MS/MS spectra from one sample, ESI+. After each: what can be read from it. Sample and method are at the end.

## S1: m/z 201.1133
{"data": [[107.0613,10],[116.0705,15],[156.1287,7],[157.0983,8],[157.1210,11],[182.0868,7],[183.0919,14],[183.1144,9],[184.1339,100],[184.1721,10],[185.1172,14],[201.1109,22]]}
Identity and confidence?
Ion formula probably C10H17O4+. This scan alone may not settle the call. Much of the strong signal is not assigned to this ion. Elutes at 2.7 min.

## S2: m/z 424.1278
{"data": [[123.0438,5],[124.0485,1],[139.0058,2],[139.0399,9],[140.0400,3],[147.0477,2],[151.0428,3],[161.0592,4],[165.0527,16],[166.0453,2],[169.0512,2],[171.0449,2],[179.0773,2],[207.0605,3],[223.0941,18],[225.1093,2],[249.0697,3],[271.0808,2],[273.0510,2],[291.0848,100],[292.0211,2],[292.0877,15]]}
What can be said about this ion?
Ion formula probably C20H23O10+. What was isolated is the M+1 isotope of that ion. (p = 0.57). Elutes at 2.0 min.

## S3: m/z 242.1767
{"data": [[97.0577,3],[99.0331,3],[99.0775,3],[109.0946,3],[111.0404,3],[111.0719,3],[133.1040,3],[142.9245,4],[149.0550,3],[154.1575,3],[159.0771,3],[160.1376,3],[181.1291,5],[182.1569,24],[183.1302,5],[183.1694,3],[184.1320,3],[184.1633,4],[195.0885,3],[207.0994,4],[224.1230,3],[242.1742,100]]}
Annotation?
Losses from the precursor: C2H4O2 to 182.1569. Elutes at 3.2 min.

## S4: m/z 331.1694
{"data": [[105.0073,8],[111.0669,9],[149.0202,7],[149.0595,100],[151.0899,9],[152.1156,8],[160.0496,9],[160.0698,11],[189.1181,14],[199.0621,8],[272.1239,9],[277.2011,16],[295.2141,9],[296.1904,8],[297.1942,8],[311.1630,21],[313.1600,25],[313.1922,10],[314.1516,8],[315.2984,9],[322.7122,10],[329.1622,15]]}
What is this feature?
Losses from the precursor: H2O to 313.1600, HF to 311.1630. Elutes at 3.7 min.

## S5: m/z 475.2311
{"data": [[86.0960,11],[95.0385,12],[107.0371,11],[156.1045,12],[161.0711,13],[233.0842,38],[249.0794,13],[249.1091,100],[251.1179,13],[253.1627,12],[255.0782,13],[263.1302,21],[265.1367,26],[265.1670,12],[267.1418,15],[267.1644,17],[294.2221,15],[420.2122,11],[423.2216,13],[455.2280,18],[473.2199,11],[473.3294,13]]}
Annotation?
Losses from the precursor: HF to 455.2280. Fragments with one fitting formula: 86.0960 C5H12N+. Elutes at 3.7 min.

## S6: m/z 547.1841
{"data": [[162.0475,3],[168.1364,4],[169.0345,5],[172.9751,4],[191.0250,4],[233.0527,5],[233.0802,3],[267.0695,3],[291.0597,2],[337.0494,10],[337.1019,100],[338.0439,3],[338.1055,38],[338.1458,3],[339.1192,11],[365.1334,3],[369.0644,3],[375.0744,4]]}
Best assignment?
Formula candidates: C25H31N4O8S+ (100% of fragment height). Elutes at 2.0 min.

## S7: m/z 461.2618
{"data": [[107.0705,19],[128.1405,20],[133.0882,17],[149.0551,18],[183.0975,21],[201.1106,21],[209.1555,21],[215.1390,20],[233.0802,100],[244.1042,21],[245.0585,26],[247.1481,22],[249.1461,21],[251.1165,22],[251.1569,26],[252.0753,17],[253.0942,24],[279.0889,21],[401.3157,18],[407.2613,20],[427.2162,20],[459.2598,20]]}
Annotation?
Formula candidates: C25H37N2O6+ (77% of fragment height). Elutes at 3.4 min.

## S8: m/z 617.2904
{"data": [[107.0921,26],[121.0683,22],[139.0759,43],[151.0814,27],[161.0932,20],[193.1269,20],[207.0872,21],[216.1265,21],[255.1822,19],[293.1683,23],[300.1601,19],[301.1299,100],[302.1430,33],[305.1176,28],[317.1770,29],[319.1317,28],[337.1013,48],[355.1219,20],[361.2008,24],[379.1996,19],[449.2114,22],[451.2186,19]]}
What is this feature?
Ion formula probably C33H45O11+. This scan alone may not settle the call. (p = 0.67). Elutes at 3.8 min.
Peaks:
  m/z 451.2186 C20H35O11+ loss of C13H10
  m/z 379.1996 C17H31O9+
  m/z 361.2008 C21H29O5+
  m/z 355.1219 C13H23O11+
  m/z 319.1317 C21H19O3+
  m/z 317.1770 C19H25O4+
  m/z 305.1176 C20H17O3+
  m/z 301.1299 C14H21O7+
  m/z 207.0872 C8H15O6+
  m/z 139.0759 C8H11O2+

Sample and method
Organism or sample type: Homo sapiens
Mass spectrometer: maXis
Extract: 80% methanol
Treatment: decomposition of donor body outdoors
Clinical group: deceased
Material: skin swab
Method: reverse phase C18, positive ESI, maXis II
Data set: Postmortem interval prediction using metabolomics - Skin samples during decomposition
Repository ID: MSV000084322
